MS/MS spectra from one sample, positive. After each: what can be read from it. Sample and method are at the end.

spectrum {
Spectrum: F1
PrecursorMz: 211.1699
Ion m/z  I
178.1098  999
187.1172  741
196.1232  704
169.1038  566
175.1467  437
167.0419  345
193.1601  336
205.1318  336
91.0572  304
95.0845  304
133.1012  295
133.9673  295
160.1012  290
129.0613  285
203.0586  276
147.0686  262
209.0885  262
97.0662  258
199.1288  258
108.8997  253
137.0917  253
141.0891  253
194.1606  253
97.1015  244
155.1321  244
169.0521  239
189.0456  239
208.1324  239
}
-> Ion formula probably C13H23O2+. Some main peaks are unassigned, so the spectrum may be mixed. RT 6.4 min.

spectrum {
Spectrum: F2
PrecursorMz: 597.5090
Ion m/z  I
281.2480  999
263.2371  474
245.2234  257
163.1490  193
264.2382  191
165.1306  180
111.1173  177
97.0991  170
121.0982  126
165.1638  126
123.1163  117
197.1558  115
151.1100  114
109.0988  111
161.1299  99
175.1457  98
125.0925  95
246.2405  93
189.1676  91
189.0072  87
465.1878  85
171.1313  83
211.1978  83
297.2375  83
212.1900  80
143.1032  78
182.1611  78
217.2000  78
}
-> Ion formula probably C36H69O6+. Another ion of the same compound would help confirm this. (p = 0.88). RT 6.4 min.
Annotated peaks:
- 281.2480 C18H33O2+
- 263.2371 C18H31O+
- 165.1638 C12H21+
- 163.1490 C12H19+
- 123.1163 C9H15+
- 111.1173 C8H15+

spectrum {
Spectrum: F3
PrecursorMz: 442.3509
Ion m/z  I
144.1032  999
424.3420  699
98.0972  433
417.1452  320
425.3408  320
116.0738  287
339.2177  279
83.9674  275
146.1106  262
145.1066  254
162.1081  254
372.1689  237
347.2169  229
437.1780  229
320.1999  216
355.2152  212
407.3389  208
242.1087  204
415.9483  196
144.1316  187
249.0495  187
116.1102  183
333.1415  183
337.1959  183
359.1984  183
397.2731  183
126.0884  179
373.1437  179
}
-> Neutral losses: H2O to 424.3420. Ranked ion formulas (unconfirmed): C25H48NO5+ 0.52. If right, neutral C25H47NO5, [M+H]+. Assuming C25H48NO5+: fragments: 424.3420 C25H46NO4+, 144.1032 C7H14NO2+, 98.0972 C6H12N+. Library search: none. RT 6.4 min.

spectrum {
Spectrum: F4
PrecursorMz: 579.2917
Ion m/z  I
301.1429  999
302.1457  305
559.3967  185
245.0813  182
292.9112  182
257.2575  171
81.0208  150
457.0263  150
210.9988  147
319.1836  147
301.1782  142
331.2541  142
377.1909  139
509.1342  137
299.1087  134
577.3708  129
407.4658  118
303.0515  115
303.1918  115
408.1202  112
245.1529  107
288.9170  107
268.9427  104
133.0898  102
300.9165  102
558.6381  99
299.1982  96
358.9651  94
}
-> Ion formula probably C32H44NaO8+. Another ion of the same compound would help confirm this. RT 6.5 min.

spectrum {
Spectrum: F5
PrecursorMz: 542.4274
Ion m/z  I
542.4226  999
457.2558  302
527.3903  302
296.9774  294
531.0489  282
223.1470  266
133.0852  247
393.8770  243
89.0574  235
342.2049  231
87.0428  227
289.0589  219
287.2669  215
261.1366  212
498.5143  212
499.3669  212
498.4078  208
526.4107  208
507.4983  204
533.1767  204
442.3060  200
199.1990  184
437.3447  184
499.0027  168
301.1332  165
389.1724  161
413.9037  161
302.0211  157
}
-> Ion formula probably C27H60NO9+. The call may need more than this one scan. Some main peaks are unassigned, so the spectrum may be mixed. RT 6.5 min.

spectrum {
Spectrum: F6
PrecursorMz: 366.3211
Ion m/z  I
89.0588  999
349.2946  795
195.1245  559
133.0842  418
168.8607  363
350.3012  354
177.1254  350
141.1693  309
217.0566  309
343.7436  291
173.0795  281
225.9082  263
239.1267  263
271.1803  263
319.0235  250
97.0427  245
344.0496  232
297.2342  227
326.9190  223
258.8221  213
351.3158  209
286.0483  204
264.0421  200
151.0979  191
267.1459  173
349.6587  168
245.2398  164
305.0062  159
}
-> Neutral losses: NH3 to 349.2946. Small ions: 89.0588 C4H9O2+. No confident formula. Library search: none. RT 6.6 min.

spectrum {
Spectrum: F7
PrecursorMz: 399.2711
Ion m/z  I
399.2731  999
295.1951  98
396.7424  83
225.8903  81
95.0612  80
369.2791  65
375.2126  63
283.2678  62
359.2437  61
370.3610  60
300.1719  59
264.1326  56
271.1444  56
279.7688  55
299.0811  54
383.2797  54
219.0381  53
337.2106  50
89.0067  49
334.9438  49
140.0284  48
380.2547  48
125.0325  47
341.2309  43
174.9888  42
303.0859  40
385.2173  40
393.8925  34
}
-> The ion is C20H40NaO6+. Another ion of the same compound would help confirm this. RT 6.6 min.

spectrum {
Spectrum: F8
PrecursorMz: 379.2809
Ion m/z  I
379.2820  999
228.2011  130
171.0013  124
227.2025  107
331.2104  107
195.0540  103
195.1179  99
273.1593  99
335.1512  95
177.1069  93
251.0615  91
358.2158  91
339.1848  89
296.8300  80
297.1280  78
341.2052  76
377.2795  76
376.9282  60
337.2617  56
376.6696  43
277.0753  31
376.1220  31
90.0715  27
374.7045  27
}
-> The ion is C21H40NaO4+. Another ion of the same compound would help confirm this. RT 6.6 min.

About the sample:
Source given for the study: Homo sapiens
MS platform: maXis
Material: personal beauty product
Method: UPLC-Q-TOF maXis positive mode
Title: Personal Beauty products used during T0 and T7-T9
